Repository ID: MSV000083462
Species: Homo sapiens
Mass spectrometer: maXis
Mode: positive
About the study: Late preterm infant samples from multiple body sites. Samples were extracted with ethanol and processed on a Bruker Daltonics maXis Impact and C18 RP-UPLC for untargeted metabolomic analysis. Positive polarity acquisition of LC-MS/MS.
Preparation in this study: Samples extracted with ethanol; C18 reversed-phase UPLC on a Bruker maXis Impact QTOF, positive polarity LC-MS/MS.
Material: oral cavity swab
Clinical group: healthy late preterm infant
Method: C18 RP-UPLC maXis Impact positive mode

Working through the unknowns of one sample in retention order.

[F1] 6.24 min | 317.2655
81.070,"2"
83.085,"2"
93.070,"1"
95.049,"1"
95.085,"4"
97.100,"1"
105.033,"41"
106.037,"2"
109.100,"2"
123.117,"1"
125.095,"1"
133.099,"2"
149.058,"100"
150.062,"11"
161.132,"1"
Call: Ion formula probably C18H37O4+. A better scan would help confirm this.

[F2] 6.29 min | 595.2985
107.048,"19" <C7H7O+>
123.042,"18" <C7H7O2+>
131.048,"8" <C9H7O+>
133.063,"17" <C9H9O+>
147.079,"13" <C10H11O+>
149.058,"19" <C9H9O2+>
187.110,"29" <C13H15O+>
211.073,"17" <C14H11O2+>
221.095,"10" <C16H13O+>
223.073,"20" <C15H11O2+>
227.068,"8" <C14H11O3+>
237.089,"12" <C16H13O2+>
239.067,"9" <C15H11O3+>
261.124,"15" <C19H17O+>
262.131,"15"
263.140,"22" <C19H19O+>
264.146,"12"
277.120,"19" <C19H17O2+>
279.135,"49" <C19H19O2+>
280.139,"14"
281.147,"8"
295.130,"20" <C19H19O3+>
383.161,"12" <C26H23O3+>
385.177,"11" <C26H25O3+>
395.196,"32" <C28H27O2+>
396.199,"11"
409.210,"21"
410.215,"9"
436.235,"10"
449.242,"15" <C32H33O2+>
559.278,"100" <C38H39O4+>
560.282,"44"
561.284,"10"
575.274,"23"
576.276,"10"
577.286,"20"
Call: Ion formula probably C38H43O6+. A better scan would help confirm this. Confidence 0.67.

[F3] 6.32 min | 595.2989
107.048,"19" <C7H7O+>
123.043,"21" <C7H7O2+>
131.048,"9" <C9H7O+>
133.063,"17" <C9H9O+>
147.078,"16" <C10H11O+>
149.059,"21" <C9H9O2+>
163.073,"8" <C10H11O2+>
187.110,"28" <C13H15O+>
211.074,"24" <C14H11O2+>
221.094,"11" <C16H13O+>
223.073,"26" <C15H11O2+>
227.068,"11" <C14H11O3+>
237.089,"18" <C16H13O2+>
261.125,"14" <C19H17O+>
262.132,"16"
263.140,"24" <C19H19O+>
264.147,"10"
277.120,"18" <C19H17O2+>
278.126,"8"
279.135,"49" <C19H19O2+>
280.139,"12"
281.148,"10"
295.130,"19" <C19H19O3+>
383.161,"12" <C26H23O3+>
385.176,"13" <C26H25O3+>
395.197,"39" <C28H27O2+>
396.199,"11"
409.211,"24" <C29H29O2+>
410.216,"9"
436.236,"10"
449.243,"14" <C32H33O2+>
559.278,"100" <C38H39O4+>
560.283,"44"
561.287,"10"
575.272,"16"
577.290,"18" <C38H41O5+>
Call: Ion formula probably C38H43O6+. A better scan would help confirm this. Confidence 0.68.
